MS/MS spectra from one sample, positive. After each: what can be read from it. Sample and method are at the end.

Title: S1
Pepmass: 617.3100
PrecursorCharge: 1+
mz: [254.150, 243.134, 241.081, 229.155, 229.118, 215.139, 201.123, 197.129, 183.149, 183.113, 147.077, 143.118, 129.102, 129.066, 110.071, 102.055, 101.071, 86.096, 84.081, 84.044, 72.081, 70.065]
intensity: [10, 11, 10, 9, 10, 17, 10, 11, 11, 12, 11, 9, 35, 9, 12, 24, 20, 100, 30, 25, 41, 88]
Fragments with one fitting formula: 147.077 C5H11N2O3+, 143.118 C7H15N2O+, 129.066 C5H9N2O2+, 102.055 C4H8NO2+, 101.071 C4H9N2O+, 86.096 C5H12N+, 84.081 C5H10N+, 84.044 C4H6NO+, 72.081 C4H10N+, 70.065 C4H8N+. Possible markers: 86.096 (leucine or isoleucine immonium), 84.081 (lysine or pipecolate immonium), 84.044 (glutamate or glutamine fragment). Candidate ion formulas, none certain: C21H45N8O13+ (score 0.10, explains 100%). tR 137 s.

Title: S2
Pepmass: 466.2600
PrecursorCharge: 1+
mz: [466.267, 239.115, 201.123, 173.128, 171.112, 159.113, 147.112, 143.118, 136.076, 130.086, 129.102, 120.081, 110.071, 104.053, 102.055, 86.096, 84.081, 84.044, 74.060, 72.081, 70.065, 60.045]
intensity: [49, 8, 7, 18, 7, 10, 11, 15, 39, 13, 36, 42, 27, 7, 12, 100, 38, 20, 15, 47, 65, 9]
Fragments with one fitting formula: 147.112 C6H15N2O2+, 143.118 C7H15N2O+, 136.076 C8H10NO+, 120.081 C8H10N+, 110.071 C5H8N3+, 102.055 C4H8NO2+, 86.096 C5H12N+, 84.081 C5H10N+, 84.044 C4H6NO+, 74.060 C3H8NO+, 72.081 C4H10N+, 70.065 C4H8N+, 60.045 C2H6NO+. Possible markers: 136.076 (tyrosine immonium), 120.081 (phenylalanine immonium), 110.071 (histidine immonium). tR 140 s.

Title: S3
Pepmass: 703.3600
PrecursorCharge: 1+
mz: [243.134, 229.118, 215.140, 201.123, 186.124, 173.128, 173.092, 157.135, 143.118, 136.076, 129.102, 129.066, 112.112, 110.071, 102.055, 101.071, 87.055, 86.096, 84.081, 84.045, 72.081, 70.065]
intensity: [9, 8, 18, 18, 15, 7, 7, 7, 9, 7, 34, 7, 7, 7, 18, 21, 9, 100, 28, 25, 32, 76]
Fragments with one fitting formula: 173.092 C7H13N2O3+, 143.118 C7H15N2O+, 136.076 C8H10NO+, 129.066 C5H9N2O2+, 112.112 C7H14N+, 110.071 C5H8N3+, 102.055 C4H8NO2+, 101.071 C4H9N2O+, 87.055 C3H7N2O+, 86.096 C5H12N+, 84.081 C5H10N+, 84.045 C4H6NO+, 72.081 C4H10N+, 70.065 C4H8N+. Possible markers: 86.096 (leucine or isoleucine immonium), 84.081 (lysine or pipecolate immonium), 84.045 (glutamate or glutamine fragment). tR 141 s.

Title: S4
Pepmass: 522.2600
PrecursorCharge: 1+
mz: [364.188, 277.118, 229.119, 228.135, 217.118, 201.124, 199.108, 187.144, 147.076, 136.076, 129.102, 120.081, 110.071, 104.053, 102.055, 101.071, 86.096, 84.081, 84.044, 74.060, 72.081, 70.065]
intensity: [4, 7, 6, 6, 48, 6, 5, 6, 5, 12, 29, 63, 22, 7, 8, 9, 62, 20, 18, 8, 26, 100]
Fragments with one fitting formula: 136.076 C8H10NO+, 120.081 C8H10N+, 110.071 C5H8N3+, 102.055 C4H8NO2+, 101.071 C4H9N2O+, 86.096 C5H12N+, 84.081 C5H10N+, 84.044 C4H6NO+, 74.060 C3H8NO+, 72.081 C4H10N+, 70.065 C4H8N+. Possible markers: 120.081 (phenylalanine immonium), 110.071 (histidine immonium), 86.096 (leucine or isoleucine immonium). Candidate ion formulas, none certain: C29H36N3O6+ (score 0.30, explains 97%). tR 138 s.

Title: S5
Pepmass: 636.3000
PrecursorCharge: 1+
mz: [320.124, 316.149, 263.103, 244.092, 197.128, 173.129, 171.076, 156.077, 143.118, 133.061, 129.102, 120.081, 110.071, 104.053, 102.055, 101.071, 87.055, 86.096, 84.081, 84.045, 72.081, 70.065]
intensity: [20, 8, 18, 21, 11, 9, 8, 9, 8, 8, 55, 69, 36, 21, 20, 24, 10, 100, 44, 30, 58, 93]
Fragments with one fitting formula: 173.129 C8H17N2O2+, 171.076 C7H11N2O3+, 156.077 C6H10N3O2+, 120.081 C8H10N+, 102.055 C4H8NO2+, 101.071 C4H9N2O+, 87.055 C3H7N2O+, 86.096 C5H12N+, 84.081 C5H10N+, 84.045 C4H6NO+, 72.081 C4H10N+, 70.065 C4H8N+. Possible markers: 120.081 (phenylalanine immonium), 86.096 (leucine or isoleucine immonium), 84.081 (lysine or pipecolate immonium). tR 138 s.

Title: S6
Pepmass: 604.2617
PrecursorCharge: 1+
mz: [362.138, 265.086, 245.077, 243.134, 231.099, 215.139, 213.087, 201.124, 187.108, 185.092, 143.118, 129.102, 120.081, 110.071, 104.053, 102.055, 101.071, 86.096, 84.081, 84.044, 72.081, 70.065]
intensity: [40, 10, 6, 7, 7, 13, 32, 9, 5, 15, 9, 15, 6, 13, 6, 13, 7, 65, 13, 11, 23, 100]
assignment: [null, null, "C9H13N2O6+", "C11H19N2O4+", "C9H15N2O5+", "C10H19N2O3+", "C9H13N2O4+", "C9H17N2O3+", "C8H15N2O3+", "C8H13N2O3+", "C7H15N2O+", null, "C8H10N+", "C5H8N3+", "C4H10NS+", "C4H8NO2+", "C4H9N2O+", "C5H12N+", "C5H10N+", "C4H6NO+", "C4H10N+", "C4H8N+"]
Ion C25H42N5O10S+, likely [M+H]+ of C25H41N5O10S; structure open. tR 144 s.

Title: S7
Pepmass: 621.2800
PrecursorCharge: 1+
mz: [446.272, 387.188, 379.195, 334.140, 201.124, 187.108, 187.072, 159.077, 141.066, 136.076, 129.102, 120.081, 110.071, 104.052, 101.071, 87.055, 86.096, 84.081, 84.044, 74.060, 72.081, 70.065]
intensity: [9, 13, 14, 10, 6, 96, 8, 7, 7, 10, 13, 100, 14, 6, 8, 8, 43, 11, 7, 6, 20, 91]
Fragments with one fitting formula: 141.066 C6H9N2O2+, 136.076 C8H10NO+, 120.081 C8H10N+, 110.071 C5H8N3+, 101.071 C4H9N2O+, 87.055 C3H7N2O+, 86.096 C5H12N+, 84.081 C5H10N+, 84.044 C4H6NO+, 74.060 C3H8NO+, 72.081 C4H10N+, 70.065 C4H8N+. Possible markers: 120.081 (phenylalanine immonium), 86.096 (leucine or isoleucine immonium), 70.065 (proline immonium). Candidate ion formulas, none certain: C34H41N2O9+ (score 0.16, explains 96%). tR 139 s.

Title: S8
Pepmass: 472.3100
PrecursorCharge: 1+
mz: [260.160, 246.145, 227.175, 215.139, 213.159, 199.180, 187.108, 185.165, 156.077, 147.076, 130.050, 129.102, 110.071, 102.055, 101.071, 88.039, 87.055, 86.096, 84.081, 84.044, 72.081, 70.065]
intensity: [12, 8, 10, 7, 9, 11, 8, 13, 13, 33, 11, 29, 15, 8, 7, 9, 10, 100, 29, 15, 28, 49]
assignment: ["C11H22N3O4+", "C10H20N3O4+", "C12H23N2O2+", "C10H19N2O3+", "C11H21N2O2+", "C11H23N2O+", "C8H15N2O3+", "C10H21N2O+", "C6H10N3O2+", "C5H11N2O3+", "C5H8NO3+", null, "C5H8N3+", "C4H8NO2+", "C4H9N2O+", "C3H6NO2+", "C3H7N2O+", "C5H12N+", "C5H10N+", "C4H6NO+", "C4H10N+", "C4H8N+"]
Ion C22H42N5O6+, likely [M+H]+ of C22H41N5O6; structure open. This scan alone may not settle the call. tR 139 s.

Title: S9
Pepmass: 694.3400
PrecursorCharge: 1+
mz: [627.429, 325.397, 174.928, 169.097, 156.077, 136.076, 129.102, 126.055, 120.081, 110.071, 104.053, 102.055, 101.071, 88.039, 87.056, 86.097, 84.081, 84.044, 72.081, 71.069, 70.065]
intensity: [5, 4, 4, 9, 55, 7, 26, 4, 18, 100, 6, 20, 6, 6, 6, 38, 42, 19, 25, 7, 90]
Fragments with one fitting formula: 156.077 C6H10N3O2+, 136.076 C8H10NO+, 120.081 C8H10N+, 110.071 C5H8N3+, 102.055 C4H8NO2+, 101.071 C4H9N2O+, 88.039 C3H6NO2+, 87.056 C3H7N2O+, 86.097 C5H12N+, 84.081 C5H10N+, 84.044 C4H6NO+, 72.081 C4H10N+, 70.065 C4H8N+. Possible markers: 120.081 (phenylalanine immonium), 110.071 (histidine immonium), 86.097 (leucine or isoleucine immonium). tR 142 s.

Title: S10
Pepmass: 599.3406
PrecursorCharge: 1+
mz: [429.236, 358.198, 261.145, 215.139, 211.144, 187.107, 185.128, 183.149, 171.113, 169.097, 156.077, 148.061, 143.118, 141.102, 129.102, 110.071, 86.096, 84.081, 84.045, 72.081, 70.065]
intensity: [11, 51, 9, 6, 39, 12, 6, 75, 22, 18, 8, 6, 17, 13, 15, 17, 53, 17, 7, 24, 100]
assignment: [null, "C16H28N3O6+", null, "C10H19N2O3+", "C11H19N2O2+", "C8H15N2O3+", "C9H17N2O2+", "C10H19N2O+", "C8H15N2O2+", "C8H13N2O2+", "C6H10N3O2+", "C5H10NO4+", "C7H15N2O+", "C7H13N2O+", null, "C5H8N3+", "C5H12N+", "C5H10N+", "C4H6NO+", "C4H10N+", "C4H8N+"]
Tentative composition C27H47N6O9+. tR 140 s.

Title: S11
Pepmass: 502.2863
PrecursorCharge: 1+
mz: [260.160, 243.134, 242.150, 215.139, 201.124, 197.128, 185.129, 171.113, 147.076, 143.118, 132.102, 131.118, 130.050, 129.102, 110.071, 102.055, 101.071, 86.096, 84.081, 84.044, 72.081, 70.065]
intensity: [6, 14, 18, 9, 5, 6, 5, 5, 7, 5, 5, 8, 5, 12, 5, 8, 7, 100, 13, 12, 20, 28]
assignment: ["C11H22N3O4+", "C11H19N2O4+", "C11H20N3O3+", "C10H19N2O3+", "C9H17N2O3+", "C10H17N2O2+", "C9H17N2O2+", "C8H15N2O2+", "C5H11N2O3+", "C7H15N2O+", "C6H14NO2+", "C6H15N2O+", "C5H8NO3+", null, "C5H8N3+", "C4H8NO2+", "C4H9N2O+", "C5H12N+", "C5H10N+", "C4H6NO+", "C4H10N+", "C4H8N+"]
Tentative composition C22H40N5O8+. tR 142 s.

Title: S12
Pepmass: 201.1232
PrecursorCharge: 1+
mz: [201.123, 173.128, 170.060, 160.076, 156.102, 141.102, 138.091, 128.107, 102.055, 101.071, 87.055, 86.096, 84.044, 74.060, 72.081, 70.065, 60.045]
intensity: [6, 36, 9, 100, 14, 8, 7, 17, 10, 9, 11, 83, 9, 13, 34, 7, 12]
assignment: ["C9H17N2O3+ (precursor)", "C8H17N2O2+ (loss of CO)", null, null, "C8H14NO2+ (loss of CH3NO)", "C7H13N2O+ (loss of C2H4O2)", "C8H12NO+ (loss of CH5NO2)", "C7H14NO+ (loss of C2H3NO2)", "C4H8NO2+ (loss of C5H9NO)", "C4H9N2O+ (loss of C5H8O2)", "C3H7N2O+ (loss of C6H10O2)", "C5H12N+ (loss of C4H5NO3)", "C4H6NO+ (loss of C5H11NO2)", "C3H8NO+ (loss of C6H9NO2)", "C4H10N+ (loss of C5H7NO3)", "C4H8N+ (loss of C5H9NO3)", "C2H6NO+ (loss of C7H11NO2)"]
Composition C9H17N2O3+; not identified further. tR 141 s.
Possible structures for C9H16N2O3 [M+H]+ (probability): CC(C)CC1N=C(O)C(CO)N=C1O: 0.08; Cyclo-(Ile-Ser), CCC(C)C1NC(=O)C(CO)NC1=O: 0.03; not listed: 0.89

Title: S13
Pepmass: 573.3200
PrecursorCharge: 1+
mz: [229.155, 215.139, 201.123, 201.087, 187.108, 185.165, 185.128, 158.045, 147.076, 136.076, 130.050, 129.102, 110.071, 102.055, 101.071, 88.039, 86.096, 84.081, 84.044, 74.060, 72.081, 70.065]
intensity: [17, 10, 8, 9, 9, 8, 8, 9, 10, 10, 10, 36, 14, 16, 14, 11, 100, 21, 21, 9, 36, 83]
Fragments with one fitting formula: 147.076 C5H11N2O3+, 130.050 C5H8NO3+, 110.071 C5H8N3+, 102.055 C4H8NO2+, 101.071 C4H9N2O+, 88.039 C3H6NO2+, 86.096 C5H12N+, 84.081 C5H10N+, 84.044 C4H6NO+, 74.060 C3H8NO+, 72.081 C4H10N+, 70.065 C4H8N+. Possible markers: 86.096 (leucine or isoleucine immonium), 84.081 (lysine or pipecolate immonium), 84.044 (glutamate or glutamine fragment). Candidate ion formulas, none certain: C28H49N2O8S+ (score 0.11, explains 96%). tR 137 s.

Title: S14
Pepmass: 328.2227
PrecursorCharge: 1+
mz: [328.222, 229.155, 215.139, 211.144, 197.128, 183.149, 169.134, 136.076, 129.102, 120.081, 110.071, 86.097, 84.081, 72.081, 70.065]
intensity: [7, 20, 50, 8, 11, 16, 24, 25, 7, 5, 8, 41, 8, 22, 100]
assignment: ["C16H30N3O4+ (precursor)", "C11H21N2O3+ (loss of C5H9NO)", "C10H19N2O3+ (loss of C6H11NO)", "C11H19N2O2+ (loss of C5H11NO2)", "C10H17N2O2+ (loss of C6H13NO2)", "C10H19N2O+ (loss of C6H11NO3)", "C9H17N2O+ (loss of C7H13NO3)", "C8H10NO+ (loss of C8H20N2O3)", null, "C8H10N+", "C5H8N3+", "C5H12N+", "C5H10N+", "C4H10N+", "C4H8N+"]
[M+H]+ of C16H29N3O4; a weak lead is CCC(C)C(NC(=O)C1CCCN1C(=O)C(N)C(C)C)C(=O)O or something close to it. tR 143 s.
Possible structures for C16H29N3O4 [M+H]+ (probability): Ile-Pro-Val, CCC(C)C(N)C(=O)N1CCCC1C(=O)NC(C(=O)O)C(C)C: 0.28; Leu-Pro-Val, CC(C)CC(N)C(=O)N1CCCC1C(=O)NC(C(=O)O)C(C)C: 0.10; CCC(C)C(NC(=O)C1CCCN1C(=O)C(N)C(C)C)C(=O)O: 0.03; not listed: 0.59

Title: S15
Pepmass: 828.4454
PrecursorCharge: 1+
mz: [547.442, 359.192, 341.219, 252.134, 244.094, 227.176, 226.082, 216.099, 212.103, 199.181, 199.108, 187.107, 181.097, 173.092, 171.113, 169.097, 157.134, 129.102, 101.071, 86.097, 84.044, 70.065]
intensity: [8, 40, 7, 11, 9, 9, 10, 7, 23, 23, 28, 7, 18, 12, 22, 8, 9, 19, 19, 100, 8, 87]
assignment: [null, null, null, "C12H18N3O3+", null, "C12H23N2O2+", "C9H12N3O4+", null, "C9H14N3O3+", "C11H23N2O+", "C9H15N2O3+", null, "C9H13N2O2+", "C7H13N2O3+", "C8H15N2O2+", "C8H13N2O2+", "C8H17N2O+", null, "C4H9N2O+", "C5H12N+", "C4H6NO+", "C4H8N+"]
Tentative composition C36H62N9O13+. Class: Polypeptides. tR 139 s.

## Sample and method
Species: Mus musculus
MS platform: Q Exactive
Method: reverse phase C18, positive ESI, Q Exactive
Extract: methanol-water (1:1)
Material: duodenum
Title: ABX 3D Mouse Plates 1-16
